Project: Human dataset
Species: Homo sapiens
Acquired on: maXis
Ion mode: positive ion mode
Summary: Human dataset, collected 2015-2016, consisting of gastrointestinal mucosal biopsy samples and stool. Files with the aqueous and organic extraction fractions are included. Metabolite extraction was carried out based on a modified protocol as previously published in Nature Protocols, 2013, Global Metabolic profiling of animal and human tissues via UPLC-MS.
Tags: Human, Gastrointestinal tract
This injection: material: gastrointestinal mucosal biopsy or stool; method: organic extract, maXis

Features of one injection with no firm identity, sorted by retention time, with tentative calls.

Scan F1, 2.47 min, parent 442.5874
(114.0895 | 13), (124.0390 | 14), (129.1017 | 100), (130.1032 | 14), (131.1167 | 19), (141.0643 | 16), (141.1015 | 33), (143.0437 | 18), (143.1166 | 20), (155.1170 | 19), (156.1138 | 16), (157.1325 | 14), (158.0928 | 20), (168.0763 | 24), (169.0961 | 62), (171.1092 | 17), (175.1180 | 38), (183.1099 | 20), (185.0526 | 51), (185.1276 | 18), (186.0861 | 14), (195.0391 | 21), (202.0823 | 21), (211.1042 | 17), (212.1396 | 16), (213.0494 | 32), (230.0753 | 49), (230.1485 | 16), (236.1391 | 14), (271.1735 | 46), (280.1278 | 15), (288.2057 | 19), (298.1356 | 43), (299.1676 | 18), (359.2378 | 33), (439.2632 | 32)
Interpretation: Fragments with one fitting formula: 143.0437 C5H7N2O3+.

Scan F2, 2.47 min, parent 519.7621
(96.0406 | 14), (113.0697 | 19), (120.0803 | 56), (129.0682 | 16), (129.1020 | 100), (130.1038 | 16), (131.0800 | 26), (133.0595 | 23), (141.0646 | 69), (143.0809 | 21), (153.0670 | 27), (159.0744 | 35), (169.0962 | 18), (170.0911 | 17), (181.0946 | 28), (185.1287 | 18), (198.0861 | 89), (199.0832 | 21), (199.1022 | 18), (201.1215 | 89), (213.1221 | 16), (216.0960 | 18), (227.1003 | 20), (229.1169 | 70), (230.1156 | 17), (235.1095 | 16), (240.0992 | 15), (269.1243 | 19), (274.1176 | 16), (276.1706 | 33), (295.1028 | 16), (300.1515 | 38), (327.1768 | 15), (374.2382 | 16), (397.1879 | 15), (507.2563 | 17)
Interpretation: Fragments with one fitting formula: 141.0646 C6H9N2O2+, 131.0800 C5H11N2O2+, 120.0803 C8H10N+. Commonly read as 120.0803 (phenylalanine immonium), though other structures fit.

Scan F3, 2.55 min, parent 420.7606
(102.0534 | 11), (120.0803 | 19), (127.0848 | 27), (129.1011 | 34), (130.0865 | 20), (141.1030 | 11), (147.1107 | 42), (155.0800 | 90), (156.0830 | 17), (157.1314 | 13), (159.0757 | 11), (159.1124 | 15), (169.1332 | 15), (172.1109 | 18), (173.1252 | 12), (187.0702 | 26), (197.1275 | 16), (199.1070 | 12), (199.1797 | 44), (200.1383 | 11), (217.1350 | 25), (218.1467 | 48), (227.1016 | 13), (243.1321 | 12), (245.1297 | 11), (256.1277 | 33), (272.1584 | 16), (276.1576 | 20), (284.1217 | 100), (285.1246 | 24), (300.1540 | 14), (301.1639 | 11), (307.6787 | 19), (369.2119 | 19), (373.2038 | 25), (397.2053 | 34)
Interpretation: Fragments with one fitting formula: 172.1109 C12H14N+, 130.0865 C6H12NO2+, 120.0803 C8H10N+, 102.0534 C4H8NO2+. Commonly read as 120.0803 (phenylalanine immonium), though other structures fit.

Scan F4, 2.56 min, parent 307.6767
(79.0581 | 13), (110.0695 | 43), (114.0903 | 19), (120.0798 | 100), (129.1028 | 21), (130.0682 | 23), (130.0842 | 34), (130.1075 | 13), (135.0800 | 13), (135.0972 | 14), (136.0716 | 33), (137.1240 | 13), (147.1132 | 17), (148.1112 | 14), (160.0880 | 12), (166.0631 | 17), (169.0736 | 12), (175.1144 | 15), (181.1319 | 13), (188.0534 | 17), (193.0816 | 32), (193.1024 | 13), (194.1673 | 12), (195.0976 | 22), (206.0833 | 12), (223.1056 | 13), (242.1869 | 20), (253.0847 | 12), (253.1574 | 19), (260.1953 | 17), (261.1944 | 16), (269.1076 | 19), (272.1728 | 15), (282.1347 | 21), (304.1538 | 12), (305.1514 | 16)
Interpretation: Unknown.

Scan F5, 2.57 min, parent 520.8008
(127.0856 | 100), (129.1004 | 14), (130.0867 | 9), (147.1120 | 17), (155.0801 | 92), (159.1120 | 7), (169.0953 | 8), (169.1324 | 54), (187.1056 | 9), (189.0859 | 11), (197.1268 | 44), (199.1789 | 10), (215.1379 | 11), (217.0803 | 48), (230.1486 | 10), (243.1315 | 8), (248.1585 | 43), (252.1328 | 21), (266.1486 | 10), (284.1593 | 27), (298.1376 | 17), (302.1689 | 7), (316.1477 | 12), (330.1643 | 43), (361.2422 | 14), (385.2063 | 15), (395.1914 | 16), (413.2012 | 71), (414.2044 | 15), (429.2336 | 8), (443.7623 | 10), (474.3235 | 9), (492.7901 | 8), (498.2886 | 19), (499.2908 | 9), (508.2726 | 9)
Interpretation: Fragments with one fitting formula: 130.0867 C6H12NO2+.

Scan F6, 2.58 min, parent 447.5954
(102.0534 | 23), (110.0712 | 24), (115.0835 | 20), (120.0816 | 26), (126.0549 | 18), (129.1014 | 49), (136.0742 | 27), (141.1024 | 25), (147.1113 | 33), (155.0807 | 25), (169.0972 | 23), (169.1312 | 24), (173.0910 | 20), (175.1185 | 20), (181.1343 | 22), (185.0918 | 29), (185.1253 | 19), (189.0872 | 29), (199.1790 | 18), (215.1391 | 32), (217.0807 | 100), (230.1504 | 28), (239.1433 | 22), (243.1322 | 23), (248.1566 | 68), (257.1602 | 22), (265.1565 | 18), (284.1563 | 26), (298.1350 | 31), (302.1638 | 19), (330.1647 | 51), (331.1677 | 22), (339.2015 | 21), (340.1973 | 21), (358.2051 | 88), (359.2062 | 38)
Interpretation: Fragments with one fitting formula: 147.1113 C6H15N2O2+, 141.1024 C7H13N2O+, 126.0549 C6H8NO2+, 102.0534 C4H8NO2+.

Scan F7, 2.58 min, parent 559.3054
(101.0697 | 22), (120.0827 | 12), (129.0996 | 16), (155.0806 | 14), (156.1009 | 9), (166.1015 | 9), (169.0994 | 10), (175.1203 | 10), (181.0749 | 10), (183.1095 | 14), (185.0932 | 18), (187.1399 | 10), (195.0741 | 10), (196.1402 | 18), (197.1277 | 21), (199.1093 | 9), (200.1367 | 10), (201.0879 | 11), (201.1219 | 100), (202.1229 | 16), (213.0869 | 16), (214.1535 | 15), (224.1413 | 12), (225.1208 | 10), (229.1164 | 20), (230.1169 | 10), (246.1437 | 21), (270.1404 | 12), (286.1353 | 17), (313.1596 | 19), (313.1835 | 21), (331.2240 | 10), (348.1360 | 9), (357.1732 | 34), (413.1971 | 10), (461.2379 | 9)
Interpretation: Best ion formula, uncertain: C24H43N6O9+. This scan alone may not settle the call. (p = 0.72).
Fragment ions: 101.0697 C4H9N2O+; 155.0806 C7H11N2O2+; 156.1009 C8H14NO2+; 169.0994 C13H13+; 181.0749 C12H9N2+; 183.1095 C7H13N5O+•; 185.0932 C11H11N3+•; 196.1402 C5H18N5O3+; 197.1277 C10H17N2O2+; 201.0879 C9H9N6+; 201.1219 C9H17N2O3+; 214.1535 C10H20N3O2+; 224.1413 C16H18N+; 229.1164 C10H17N2O4+; 230.1169 C14H16NO2+; 246.1437 C10H20N3O4+; 270.1404 C7H20N5O6+; 286.1353 C7H20N5O7+; 413.1971 C13H29N6O9+; 461.2379 C23H33N4O6+ (CH10N2O3 lost)

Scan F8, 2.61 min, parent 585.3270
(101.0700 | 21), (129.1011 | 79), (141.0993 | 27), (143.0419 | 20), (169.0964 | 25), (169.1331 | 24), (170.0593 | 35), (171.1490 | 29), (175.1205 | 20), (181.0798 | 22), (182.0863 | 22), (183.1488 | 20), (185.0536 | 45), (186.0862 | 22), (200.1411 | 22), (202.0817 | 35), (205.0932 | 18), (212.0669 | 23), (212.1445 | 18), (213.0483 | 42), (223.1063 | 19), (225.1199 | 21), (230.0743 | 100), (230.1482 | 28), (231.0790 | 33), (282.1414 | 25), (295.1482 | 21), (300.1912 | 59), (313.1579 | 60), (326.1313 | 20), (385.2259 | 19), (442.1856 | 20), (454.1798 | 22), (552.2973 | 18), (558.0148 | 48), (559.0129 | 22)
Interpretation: Fragments with one fitting formula: 171.1490 C9H19N2O+, 101.0700 C4H9N2O+.

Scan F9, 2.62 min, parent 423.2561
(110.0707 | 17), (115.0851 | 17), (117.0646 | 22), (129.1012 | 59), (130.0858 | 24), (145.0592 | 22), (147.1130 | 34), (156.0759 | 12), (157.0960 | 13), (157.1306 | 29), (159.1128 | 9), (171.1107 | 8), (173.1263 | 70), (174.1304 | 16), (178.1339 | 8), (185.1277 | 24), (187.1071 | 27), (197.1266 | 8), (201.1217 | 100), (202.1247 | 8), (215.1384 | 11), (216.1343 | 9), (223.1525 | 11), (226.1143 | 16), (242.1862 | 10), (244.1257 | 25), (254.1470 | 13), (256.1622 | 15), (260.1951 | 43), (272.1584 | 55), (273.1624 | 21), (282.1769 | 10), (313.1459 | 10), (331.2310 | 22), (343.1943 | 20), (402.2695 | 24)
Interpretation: Fragments with one fitting formula: 145.0592 C5H9N2O3+, 117.0646 C4H9N2O2+, 115.0851 C5H11N2O+.

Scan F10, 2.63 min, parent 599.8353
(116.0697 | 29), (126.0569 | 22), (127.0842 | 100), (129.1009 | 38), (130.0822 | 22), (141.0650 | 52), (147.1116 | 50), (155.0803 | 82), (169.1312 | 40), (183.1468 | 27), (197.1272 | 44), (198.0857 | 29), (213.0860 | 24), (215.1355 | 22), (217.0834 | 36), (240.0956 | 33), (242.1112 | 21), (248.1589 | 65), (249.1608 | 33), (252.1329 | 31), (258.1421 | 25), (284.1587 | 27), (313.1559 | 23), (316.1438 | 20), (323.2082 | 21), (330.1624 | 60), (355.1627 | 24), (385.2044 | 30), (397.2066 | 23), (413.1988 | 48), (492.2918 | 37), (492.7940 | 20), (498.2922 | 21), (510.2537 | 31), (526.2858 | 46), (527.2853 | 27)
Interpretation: Fragments with one fitting formula: 147.1116 C6H15N2O2+, 141.0650 C6H9N2O2+, 116.0697 C5H10NO2+.

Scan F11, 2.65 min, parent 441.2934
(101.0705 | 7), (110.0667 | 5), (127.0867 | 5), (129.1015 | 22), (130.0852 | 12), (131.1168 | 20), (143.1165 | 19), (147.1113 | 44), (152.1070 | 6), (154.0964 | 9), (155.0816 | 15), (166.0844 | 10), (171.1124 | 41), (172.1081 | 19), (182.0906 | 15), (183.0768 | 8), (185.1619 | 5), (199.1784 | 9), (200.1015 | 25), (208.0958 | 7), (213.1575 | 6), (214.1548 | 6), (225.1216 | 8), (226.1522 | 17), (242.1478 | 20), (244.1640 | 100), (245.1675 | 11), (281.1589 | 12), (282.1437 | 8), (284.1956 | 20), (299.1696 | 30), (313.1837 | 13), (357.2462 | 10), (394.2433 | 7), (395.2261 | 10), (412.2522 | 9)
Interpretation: Fragments with one fitting formula: 152.1070 C9H14NO+, 147.1113 C6H15N2O2+, 127.0867 C6H11N2O+, 101.0705 C4H9N2O+.

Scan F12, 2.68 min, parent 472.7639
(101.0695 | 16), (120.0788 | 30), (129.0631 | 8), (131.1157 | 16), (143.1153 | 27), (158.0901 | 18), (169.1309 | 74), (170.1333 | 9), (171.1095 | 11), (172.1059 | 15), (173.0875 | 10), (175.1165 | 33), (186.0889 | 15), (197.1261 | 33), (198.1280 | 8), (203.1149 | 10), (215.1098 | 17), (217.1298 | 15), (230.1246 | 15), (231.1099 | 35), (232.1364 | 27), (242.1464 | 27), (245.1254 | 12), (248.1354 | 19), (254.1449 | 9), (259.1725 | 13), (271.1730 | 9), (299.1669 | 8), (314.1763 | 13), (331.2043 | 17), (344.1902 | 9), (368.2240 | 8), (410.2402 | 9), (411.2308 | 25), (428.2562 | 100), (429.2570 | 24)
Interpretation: Fragments with one fitting formula: 101.0695 C4H9N2O+.

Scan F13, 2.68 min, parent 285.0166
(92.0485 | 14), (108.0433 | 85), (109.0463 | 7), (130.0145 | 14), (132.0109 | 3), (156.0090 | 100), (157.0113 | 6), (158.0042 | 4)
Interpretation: Ranked ion formulas (unconfirmed): C10H9N2O6S+ (85% of fragment height). The first would be C10H8N2O6S as [M+H]+. Under C10H9N2O6S+: assigned ions: 108.0433 C6H6NO+, 92.0485 C6H6N+.

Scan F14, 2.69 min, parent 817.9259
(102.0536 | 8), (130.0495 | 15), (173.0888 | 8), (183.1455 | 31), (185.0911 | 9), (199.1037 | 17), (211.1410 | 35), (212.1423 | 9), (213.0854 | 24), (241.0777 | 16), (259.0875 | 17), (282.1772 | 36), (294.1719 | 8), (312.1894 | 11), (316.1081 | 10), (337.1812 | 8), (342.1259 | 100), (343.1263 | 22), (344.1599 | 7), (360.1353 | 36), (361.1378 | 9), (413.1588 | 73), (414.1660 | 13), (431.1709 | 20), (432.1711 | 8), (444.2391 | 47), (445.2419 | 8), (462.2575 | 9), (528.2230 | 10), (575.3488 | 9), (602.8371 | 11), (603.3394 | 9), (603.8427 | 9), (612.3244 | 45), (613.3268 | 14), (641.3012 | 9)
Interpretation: Fragments with one fitting formula: 130.0495 C5H8NO3+, 102.0536 C4H8NO2+.

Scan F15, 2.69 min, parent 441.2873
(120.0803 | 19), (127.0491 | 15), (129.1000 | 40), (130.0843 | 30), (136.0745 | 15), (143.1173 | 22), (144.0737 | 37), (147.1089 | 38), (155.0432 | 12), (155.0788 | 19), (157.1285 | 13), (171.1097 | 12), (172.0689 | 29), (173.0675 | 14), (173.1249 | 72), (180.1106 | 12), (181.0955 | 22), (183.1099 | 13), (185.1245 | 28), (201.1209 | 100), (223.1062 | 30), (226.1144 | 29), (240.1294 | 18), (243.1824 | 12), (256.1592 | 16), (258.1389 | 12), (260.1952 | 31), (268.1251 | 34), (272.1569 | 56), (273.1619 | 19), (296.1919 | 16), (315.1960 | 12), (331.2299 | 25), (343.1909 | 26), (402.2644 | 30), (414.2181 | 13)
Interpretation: Fragments with one fitting formula: 127.0491 C5H7N2O2+, 120.0803 C8H10N+. Commonly read as 120.0803 (phenylalanine immonium), though other structures fit.

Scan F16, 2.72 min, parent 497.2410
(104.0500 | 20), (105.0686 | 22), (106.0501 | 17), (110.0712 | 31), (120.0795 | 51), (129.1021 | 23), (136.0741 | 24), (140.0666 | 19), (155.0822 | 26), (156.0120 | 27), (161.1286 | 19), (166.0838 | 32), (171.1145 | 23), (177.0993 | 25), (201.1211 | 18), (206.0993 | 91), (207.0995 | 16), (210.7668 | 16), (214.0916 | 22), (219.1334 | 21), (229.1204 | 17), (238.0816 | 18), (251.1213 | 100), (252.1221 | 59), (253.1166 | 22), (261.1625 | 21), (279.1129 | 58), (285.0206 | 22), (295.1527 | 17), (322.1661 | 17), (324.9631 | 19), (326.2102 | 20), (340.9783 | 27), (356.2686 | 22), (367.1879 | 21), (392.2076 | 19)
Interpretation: Fragments with one fitting formula: 129.1021 C6H13N2O+, 106.0501 C3H8NO3+, 104.0500 C7H6N+.
